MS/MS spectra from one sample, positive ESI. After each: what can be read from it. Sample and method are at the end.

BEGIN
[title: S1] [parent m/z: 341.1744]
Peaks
79.0547 36 C6H7+; 91.0546 38 C7H7+; 95.0495 15 C6H7O+; 103.0545 100 C8H7+
105.0702 59 C8H9+; 107.0494 96 C7H7O+; 115.0542 19 C9H7+; 118.0414 42 C8H6O+•
120.0574 13 C8H8O+•; 121.0648 19 C8H9O+; 131.0491 14 C9H7O+; 133.0647 100 C9H9O+
134.0724 15 C9H10O+•; 135.0439 14 C8H7O2+; 135.0803 47 C9H11O+; 147.0805 17 C10H11O+ (loss of C11H14O3)
150.0674 40 C9H10O2+•; 163.0751 87 C10H11O2+ (loss of C11H14O2); 165.0908 90 C10H13O2+ (loss of C11H12O2); 178.0986 23 C11H14O2+•
193.0858 37 C11H13O3+ (loss of C10H12O); 271.0959 48 C16H15O4+ (loss of C5H10)
END
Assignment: [M+H]+ of C21H24O4; a weak lead is C=CCc1ccc(Oc2cc(CC=C)cc(OC)c2OC)c(OC)c1 or something close to it. Likely class: Benzene and substituted derivatives. Energy setting: 27.5.
Ranked candidates for C21H24O4 [M+H]+: C=CCc1ccc(Oc2cc(CC=C)cc(OC)c2OC)c(OC)c1 (28%) | none of these (72%)

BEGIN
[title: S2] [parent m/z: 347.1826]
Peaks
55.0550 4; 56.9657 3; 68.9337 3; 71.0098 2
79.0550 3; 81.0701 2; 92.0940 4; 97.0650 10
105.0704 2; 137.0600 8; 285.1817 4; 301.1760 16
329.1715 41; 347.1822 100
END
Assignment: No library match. Candidate ion formulas, none certain: C15H27N2O7+ (score 0.53, explains 67%). The first would be C15H26N2O7 as [M+H]+. If C15H27N2O7+: peaks explained: 329.1715 C15H25N2O6+, 301.1760 C14H25N2O5+, 285.1817 C14H25N2O4+, 137.0600 C8H9O2+, 105.0704 C8H9+, 97.0650 C6H9O+, 81.0701 C6H9+, 79.0550 C6H7+, 55.0550 C4H7+. Mass differences fit H2O to 329.1715. Energy setting: 27.5.

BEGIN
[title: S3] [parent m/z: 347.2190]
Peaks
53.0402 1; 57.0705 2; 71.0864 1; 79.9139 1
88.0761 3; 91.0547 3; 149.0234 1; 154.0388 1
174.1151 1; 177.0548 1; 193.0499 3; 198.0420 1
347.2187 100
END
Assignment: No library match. Formula: undetermined. Low-mass fragments fit 91.0547 C7H7+, 88.0761 C4H10NO+, 57.0705 C4H9+. Often a marker: 91.0547 (benzyl or tropylium); isomers are possible. Energy setting: 27.5.

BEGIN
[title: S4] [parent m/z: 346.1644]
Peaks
55.0550 15 C4H7+; 67.0549 32 C5H7+; 69.0706 17 C5H9+; 79.0547 22 C6H7+
81.0704 50 C6H9+; 91.0546 19 C7H7+; 93.0702 25 C7H9+; 95.0859 18 C7H11+
105.0702 17 C8H9+; 107.0858 20 C8H11+; 119.0856 14 C9H11+; 122.0362 9
133.1011 13 C10H13+; 137.0596 100 C8H9O2+; 149.1323 9 C11H17+ (loss of C8H7NO5); 195.1377 12 C12H19O2+ (loss of C7H5NO3)
211.0750 9 C14H11O2+ (loss of C5H13NO3); 239.0697 16; 255.0643 9; 270.0880 23 C16H14O4+•
275.2004 22; 288.0979 9
END
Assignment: Best ion formula, uncertain: C19H24NO5+. Energy setting: 27.5.

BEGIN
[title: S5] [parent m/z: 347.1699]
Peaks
69.0342 21 C4H5O+; 83.0497 62 C5H7O+; 85.0289 27 C4H5O2+; 95.0861 13 C7H11+
97.0650 14 C6H9O+; 107.0858 18 C8H11+; 121.1013 32 C9H13+; 125.0960 15 C8H13O+
137.0963 13 C9H13O+; 139.1115 13 C9H15O+; 149.0594 14 C9H9O2+ (loss of C7H18O6); 153.0696 21 C12H9+ (loss of C4H18O8)
167.1065 100 C10H15O2+ (loss of C6H12O6); 181.0648 25 C13H9O+ (loss of C3H18O7); 185.1169 16 C10H17O3+ (loss of C6H10O5); 197.0594 15
211.0753 19; 213.0911 14 C14H13O2+ (loss of C2H14O6); 241.0856 14; 258.0882 49
272.1038 57; 273.1117 17
END
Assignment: Best ion formula, uncertain: C16H27O8+. Energy setting: 27.5.
Ranked candidates for C16H26O8 [M+H]+: nepetaside, CC1COC(=O)C2C(C)C(OC3OC(CO)C(O)C(O)C3O)CC12 (18%) | CC1=C(O)C(=O)CC(C)(C)C1COC1OC(CO)C(O)C(O)C1O (6%) | C=C(C)C12CCC(C)(O1)C(O)C2OC1OC(CO)C(O)C(O)C1O (6%) | none of these (70%)

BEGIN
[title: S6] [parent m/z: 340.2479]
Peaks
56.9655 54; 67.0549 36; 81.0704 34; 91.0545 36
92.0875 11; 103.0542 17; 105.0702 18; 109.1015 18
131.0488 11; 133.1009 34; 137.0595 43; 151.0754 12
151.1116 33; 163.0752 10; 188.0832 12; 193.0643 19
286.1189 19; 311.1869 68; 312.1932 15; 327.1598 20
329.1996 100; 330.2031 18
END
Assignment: Best ion formula, uncertain: C19H34NO4+. Some main peaks are unassigned, so the spectrum may be mixed. Energy setting: 27.5.

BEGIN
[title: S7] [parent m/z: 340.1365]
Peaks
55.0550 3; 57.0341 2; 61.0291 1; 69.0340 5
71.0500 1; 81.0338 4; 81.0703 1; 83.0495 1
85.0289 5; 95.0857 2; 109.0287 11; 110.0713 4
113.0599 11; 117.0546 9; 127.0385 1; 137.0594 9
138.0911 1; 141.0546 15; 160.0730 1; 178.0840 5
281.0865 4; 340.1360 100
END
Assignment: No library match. Candidate ion formulas, none certain: C14H23NNaO7+ (score 0.20, explains 88%). Mass differences fit C6H10O5 to 178.0840. Low-mass fragments fit 141.0546 C7H9O3+, 138.0911 C8H12NO+, 117.0546 C5H9O3+, 113.0599 C6H9O2+, 110.0713 C5H8N3+, 109.0287 C6H5O2+, 95.0857 C7H11+, 85.0289 C4H5O2+, 83.0495 C5H7O+, 81.0703 C6H9+, 81.0338 C5H5O+, 69.0340 C4H5O+, 61.0291 C2H5O2+, 57.0341 C3H5O+. Often a marker: 110.0713 (histidine immonium); isomers are possible. Energy setting: 27.5.

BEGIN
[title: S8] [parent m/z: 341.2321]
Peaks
55.0187 19 C3H3O+; 55.0551 100 C4H7+; 67.0549 27 C5H7+; 69.0705 23 C5H9+
79.0548 30 C6H7+; 81.0341 13 C5H5O+; 81.0703 19 C6H9+; 83.0861 100 C6H11+
91.0546 45 C7H7+; 93.0703 39 C7H9+; 95.0494 9 C6H7O+; 95.0860 21 C7H11+
105.0701 20 C8H9+; 111.0806 22 C7H11O+; 119.0857 44 C9H11+; 121.1012 28 C9H13+
123.0805 16 C8H11O+; 137.0596 21 C8H9O2+; 137.0959 24 C9H13O+; 139.1115 10 C9H15O+
249.1844 23 C16H25O2+ (loss of C3H8O3); 323.2213 25 C19H31O4+ (loss of H2O)
END
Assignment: Likely formula C19H32O5 ([M+H]+, ion C19H33O5+). Energy setting: 27.5.

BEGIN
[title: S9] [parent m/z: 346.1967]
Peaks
55.0550 8 C4H7+; 72.0813 100 C4H10N+; 82.0656 9 C5H8N+; 86.0969 22 C5H12N+
88.0396 17 C3H6NO2+; 96.0811 6 C6H10N+; 98.0239 5 C4H4NO2+; 99.0920 5 C5H11N2+
124.0757 5 C7H10NO+; 127.0864 26 C6H11N2O+; 128.0703 5 C6H10NO2+; 132.1017 5 C6H14NO2+
142.0861 38 C7H12NO2+; 169.0966 6 C8H13N2O2+ (loss of C7H15NO4); 170.0808 4; 187.1074 80 C8H15N2O3+ (loss of C7H13NO3)
215.1021 21 C9H15N2O4+ (loss of C6H13NO2)
END
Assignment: [M+H]+ of C15H27N3O6; a weak lead is Asp-Val-Leu, CC(C)CC(NC(=O)C(NC(=O)C(N)CC(=O)O)C(C)C)C(=O)O or something close to it. Likely class: Polypeptides. Energy setting: 27.5.
Ranked candidates for C15H27N3O6 [M+H]+: Asp-Val-Leu, CC(C)CC(NC(=O)C(NC(=O)C(N)CC(=O)O)C(C)C)C(=O)O (29%) | Asp-Val-Ile, CCC(C)C(NC(=O)C(NC(=O)C(N)CC(=O)O)C(C)C)C(=O)O (12%) | none of these (59%)

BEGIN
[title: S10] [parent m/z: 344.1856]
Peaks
55.0550 48 C4H7+; 67.0550 56 C5H7+; 69.0705 29 C5H9+; 70.0658 27 C4H8N+
79.0548 46 C6H7+; 81.0704 62 C6H9+; 91.0546 55 C7H7+; 93.0703 55 C7H9+
95.0859 50 C7H11+; 105.0701 53 C8H9+; 107.0858 25 C8H11+; 117.0701 47 C9H9+
119.0856 53 C9H11+; 129.0701 22 C10H9+; 131.0853 54 C10H11+; 137.0593 40 C8H9O2+
143.0857 22 C11H11+; 145.1010 70 C11H13+ (loss of C9H13NO4); 159.1170 32 C12H15+ (loss of C8H11NO4); 228.1727 20
291.1949 33; 298.2524 100
END
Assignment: The ion is C20H26NO4+. Energy setting: 27.5.

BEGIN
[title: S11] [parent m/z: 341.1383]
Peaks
122.0362 14 C7H6O2+•; 129.0697 17 C10H9+; 137.0596 100 C8H9O2+; 172.0514 9
174.0673 17 C11H10O2+•; 187.0751 41 C12H11O2+ (loss of C8H10O3); 189.0908 16 C12H13O2+ (loss of C8H8O3); 203.0855 14 C16H11+ (loss of C4H10O5)
217.0854 18 C13H13O3+ (loss of C7H8O2); 219.0803 14 C16H11O+ (loss of C4H10O4); 227.0702 9 C14H11O3+ (loss of C6H10O2); 231.0800 18 C17H11O+ (loss of C3H10O4)
247.0741 10; 248.0827 17 C17H12O2+•; 263.1059 14 C18H15O2+ (loss of C2H6O3); 270.0884 10
279.1004 12; 291.1009 25 C19H15O3+ (loss of CH6O2); 296.1039 10; 311.1280 12 C19H19O4+ (loss of CH2O)
323.1273 32 C20H19O4+ (loss of H2O); 341.1382 15 C20H21O5+ (precursor)
END
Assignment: Tentatively pinoresinol, COc1cc(C2OCC3C(c4ccc(O)c(OC)c4)OCC23)ccc1O (C20H22O6, [M+H-H2O]+). Energy setting: 27.5.
Ranked candidates for C20H22O6 [M+H-H2O]+: pinoresinol, COc1cc(C2OCC3C(c4ccc(O)c(OC)c4)OCC23)ccc1O (69%) | COc1cc(C2c3cc(O)c(OC)cc3CC3C(O)OCC23)ccc1O (8%) | COc1cc(C2c3cc(O)c(OC)cc3C(O)C3COCC23)ccc1O (7%) | none of these (16%)

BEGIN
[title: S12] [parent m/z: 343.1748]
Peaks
61.0292 10 C2H5O2+; 69.0342 28 C4H5O+; 81.0340 13 C5H5O+; 81.0704 17 C6H9+
83.0496 15 C5H7O+; 85.0289 61 C4H5O2+; 91.0546 9 C7H7+; 93.0704 19 C7H9+
95.0495 45 C6H7O+; 97.0288 18 C5H5O2+; 97.0652 8 C6H9O+; 105.0702 15 C8H9+
107.0859 21 C8H11+; 119.0855 8 C9H11+; 121.1014 20 C9H13+; 125.0598 23 C7H9O2+
127.0392 10 C6H7O3+; 135.1167 15 C10H15+; 145.0494 9 C6H9O4+ (loss of C11H18O3); 145.1011 30 C11H13+ (loss of C6H14O7)
163.1115 100 C11H15O+ (loss of C6H12O6); 181.1220 16 C11H17O2+ (loss of C6H10O5)
END
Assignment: Likely formula C17H26O7 ([M+H]+, ion C17H27O7+). Energy setting: 27.5.
Ranked candidates for C17H26O7 [M+H]+: Jasmolone glucoside, CCC=CCC1=C(C)C(OC2OC(CO)C(O)C(O)C2O)CC1=O (13%) | none of these (87%)

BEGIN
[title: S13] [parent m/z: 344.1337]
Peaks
69.0341 5 C4H5O+; 85.0289 17 C4H5O2+; 91.0546 6 C7H7+; 97.0288 4
119.0491 21 C8H7O+; 147.0439 100 C9H7O2+ (loss of C6H15NO6); 165.0543 29 C9H9O3+ (loss of C6H13NO5)
END
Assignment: [M+NH4]+ of C15H18O8; a weak lead is Coumaroyl Hexoside, O=C(C=Cc1ccc(O)cc1)OC1OC(CO)C(O)C(O)C1O or something close to it. Likely class: Cinnamic acids and derivatives. Energy setting: 27.5.
Ranked candidates for C15H18O8 [M+NH4]+: Coumaroyl Hexoside, O=C(C=Cc1ccc(O)cc1)OC1OC(CO)C(O)C(O)C1O (55%) | O=C(C=Cc1ccccc1O)OC1OC(CO)C(O)C(O)C1O (5%) | O=C(C=Cc1ccc(O)cc1)OCC1OC(O)C(O)C(O)C1O (4%) | O=C(O)C=Cc1ccc(OC2OC(CO)C(O)C(O)C2O)cc1 (4%) | none of these (32%)

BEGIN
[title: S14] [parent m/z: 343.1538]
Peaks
67.0550 10 C5H7+; 69.0705 16 C5H9+; 79.0548 13 C6H7+; 81.0704 22 C6H9+
91.0547 14 C7H7+; 93.0703 33 C7H9+; 95.0495 14 C6H7O+; 95.0859 18 C7H11+
103.0545 19 C8H7+; 105.0701 19 C8H9+; 109.1013 10 C8H13+; 122.0361 9
123.0440 10 C7H7O2+; 131.0491 25 C9H7O+; 133.0648 26 C9H9O+; 135.0440 100 C8H7O2+
137.0596 69 C8H9O2+; 145.0647 9 C10H9O+ (loss of C10H14O4); 151.0390 15 C8H7O3+ (loss of C12H16O2); 151.0755 9 C9H11O2+ (loss of C11H12O3)
161.0598 11 C10H9O2+ (loss of C10H14O3); 163.0752 14 C10H11O2+ (loss of C10H12O3)
END
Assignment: Likely formula C20H22O5 ([M+H]+, ion C20H23O5+). Energy setting: 27.5.

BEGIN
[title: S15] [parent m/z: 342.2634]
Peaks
55.0187 26 C3H3O+; 55.0550 39 C4H7+; 67.0549 51 C5H7+; 70.0657 26 C4H8N+
71.0495 23 C4H7O+; 72.9349 18; 79.0549 27 C6H7+; 81.0704 100 C6H9+
91.0545 36 C7H7+; 92.0929 48; 93.0705 43 C7H9+; 95.0860 29 C7H11+
105.0699 47 C8H9+; 107.0860 23 C8H11+; 109.1018 37 C8H13+; 119.0857 31 C9H11+
133.1012 30 C10H13+; 275.2013 28 C18H27O2+ (loss of CH9NO2); 293.2118 40 C18H29O3+ (loss of CH7NO)
END
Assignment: Best ion formula, uncertain: C19H36NO4+. Energy setting: 27.5.

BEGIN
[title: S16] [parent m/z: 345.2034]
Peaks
104.9923 29; 107.0854 6 C8H11+; 111.0707 5; 195.0200 5
262.9798 8; 327.1940 46 C19H28NaO3+ (loss of H2O); 345.2035 100 C19H30NaO4+ (precursor)
END
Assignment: Best ion formula, uncertain: C19H30NaO4+. Energy setting: 27.5.

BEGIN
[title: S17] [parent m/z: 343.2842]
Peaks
55.0551 89 C4H7+; 57.0343 38 C3H5O+; 57.0707 51 C4H9+; 67.0549 40 C5H7+
69.0705 100 C5H9+; 71.0862 28 C5H11+; 79.0547 19 C6H7+; 81.0704 43 C6H9+
83.0860 62 C6H11+; 85.1017 10 C6H13+; 93.0702 29 C7H9+; 95.0858 46 C7H11+
97.0653 13 C6H9O+; 97.1016 39 C7H13+; 105.0700 11 C8H9+; 107.0859 25 C8H11+
109.1013 17 C8H13+; 121.1011 12 C9H13+; 135.1167 12 C10H15+; 193.1221 59
325.2735 10 C20H37O3+ (loss of H2O); 343.2836 93 C20H39O4+ (precursor)
END
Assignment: A weak lead: MG 17:1, C20H38O4, [M+H]+. Energy setting: 27.5.

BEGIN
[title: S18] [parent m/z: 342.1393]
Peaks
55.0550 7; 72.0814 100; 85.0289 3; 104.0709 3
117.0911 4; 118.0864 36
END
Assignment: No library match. Candidate ion formulas, none certain: C12H24NO10+ (score 0.88, explains 91%). If C12H24NO10+: peaks explained: 117.0911 C6H13O2+, 55.0550 C4H7+. Energy setting: 27.5.

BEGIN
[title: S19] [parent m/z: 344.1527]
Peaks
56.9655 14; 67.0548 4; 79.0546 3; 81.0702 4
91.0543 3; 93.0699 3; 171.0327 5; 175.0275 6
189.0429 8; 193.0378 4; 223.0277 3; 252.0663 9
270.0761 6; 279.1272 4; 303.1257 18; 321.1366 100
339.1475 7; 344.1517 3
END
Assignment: Probably not a sample metabolite as such: calcium adduct ion, CaC18H26NO3+. Energy setting: 27.5.

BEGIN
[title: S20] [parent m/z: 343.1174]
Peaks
91.0547 15 C7H7+; 122.0363 12 C7H6O2+•; 137.0596 100 C8H9O2+; 177.0692 19 C14H9+ (loss of C5H10O6)
186.0312 13 C11H6O3+•; 194.0726 24 C14H10O+•; 201.0542 24 C12H9O3+ (loss of C7H10O3); 205.0645 49 C15H9O+ (loss of C4H10O5)
221.0596 17 C15H9O2+ (loss of C4H10O4); 222.0672 43 C15H10O2+•; 233.0597 36 C16H9O2+ (loss of C3H10O4); 237.0906 38 C16H13O2+ (loss of C3H6O4)
249.0542 16 C16H9O3+ (loss of C3H10O3); 250.0620 51 C16H10O3+•; 264.0773 14 C17H12O3+•; 265.0857 63 C17H13O3+ (loss of C2H6O3)
278.0561 16; 292.0723 24 C18H12O4+•; 293.0802 41 C18H13O4+ (loss of CH6O2); 297.1125 14 C18H17O4+ (loss of CH2O2)
307.0956 56 C19H15O4+ (loss of 2 H2O); 325.1068 63 C19H17O5+ (loss of H2O)
END
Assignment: [M+H]+ of C19H18O6; a weak lead is Decarboxylated 8,5'-diferulic acid, COc1cc(C=Cc2cc(C=CC(=O)O)cc(OC)c2O)ccc1O or something close to it. Energy setting: 27.5.
Ranked candidates for C19H18O6 [M+H]+: Decarboxylated 8,5'-diferulic acid, COc1cc(C=Cc2cc(C=CC(=O)O)cc(OC)c2O)ccc1O (8%) | COc1cc(C=Cc2cc(O)c(OC)cc2C=CC(=O)O)ccc1O (8%) | none of these (84%)

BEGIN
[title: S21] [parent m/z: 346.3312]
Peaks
57.0706 13 C4H9+; 58.0658 3 C3H8N+; 70.0657 25 C4H8N+; 71.0862 5 C5H11+
88.0761 34 C4H10NO+; 102.0916 20 C5H12NO+; 284.2940 64 C18H38NO+ (loss of C2H6O2); 328.3211 5 C20H42NO2+ (loss of H2O)
346.3308 100 C20H44NO3+ (precursor)
END
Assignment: [M+H]+ of C20H43NO3; a weak lead is 2-[2-(2-hydroxyethoxy)ethyl-tetradecylamino]ethanol, CCCCCCCCCCCCCCN(CCO)CCOCCO or something close to it. Energy setting: 27.5.
Ranked candidates for C20H43NO3 [M+H]+: 2-[2-(2-hydroxyethoxy)ethyl-tetradecylamino]ethanol, CCCCCCCCCCCCCCN(CCO)CCOCCO (54%) | none of these (46%)

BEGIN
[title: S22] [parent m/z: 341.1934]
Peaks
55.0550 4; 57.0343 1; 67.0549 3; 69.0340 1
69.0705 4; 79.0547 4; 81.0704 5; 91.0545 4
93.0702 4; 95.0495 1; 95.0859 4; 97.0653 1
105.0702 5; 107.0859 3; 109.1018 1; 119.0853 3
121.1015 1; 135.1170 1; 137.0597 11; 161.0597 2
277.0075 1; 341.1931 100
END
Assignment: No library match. Candidate ion formulas, none certain: C16H30NaO6+ (score 0.08, explains 91%). Low-mass fragments fit 135.1170 C10H15+, 121.1015 C9H13+, 119.0853 C9H11+, 109.1018 C8H13+, 107.0859 C8H11+, 105.0702 C8H9+, 97.0653 C6H9O+, 95.0859 C7H11+, 95.0495 C6H7O+, 93.0702 C7H9+, 91.0545 C7H7+, 81.0704 C6H9+, 79.0547 C6H7+, 69.0705 C5H9+, 69.0340 C4H5O+, 67.0549 C5H7+. Often a marker: 91.0545 (benzyl or tropylium); isomers are possible. Energy setting: 27.5.

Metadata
Organism listed for the study: Cycas revoluta
MS platform: Q Exactive
Title: Reference metabolome of Cycas revoluta, several tissues, redundant spectra removed
